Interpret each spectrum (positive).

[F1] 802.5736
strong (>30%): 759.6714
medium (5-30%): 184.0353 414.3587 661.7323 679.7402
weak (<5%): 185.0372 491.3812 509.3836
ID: Best ion formula, uncertain: C45H82NNaO7P+. A better scan would help confirm this. Some main peaks are unassigned, so the spectrum may be mixed. tR 61.1 min.

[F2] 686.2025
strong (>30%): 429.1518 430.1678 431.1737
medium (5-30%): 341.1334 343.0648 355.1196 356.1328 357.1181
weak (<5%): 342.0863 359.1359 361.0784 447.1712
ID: Reads as siloxane background ion. A better scan would help confirm this. Confidence 0.93. tR 61.2 min.

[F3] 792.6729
strong (>30%): 264.2693 [C18H34N+]
medium (5-30%): 252.2698 [C17H34N+] 265.2727 282.2802 [C18H36NO+]
weak (<5%): 184.0741 612.6105 614.6255 [C42H80NO+ loss of C6H10O6] 630.6212
ID: Probably HexCer 42:2;O2, C48H91NO8, as [M+H-H2O]+. Confidence 0.81. tR 61.3 min.

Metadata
Source: Homo sapiens
MS platform: LTQ Orbitrap Velos
Material: primary lung fibroblasts
Treatment: mock infection (no virus)
Method: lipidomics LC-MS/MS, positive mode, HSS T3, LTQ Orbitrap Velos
Time: 24 h
Project: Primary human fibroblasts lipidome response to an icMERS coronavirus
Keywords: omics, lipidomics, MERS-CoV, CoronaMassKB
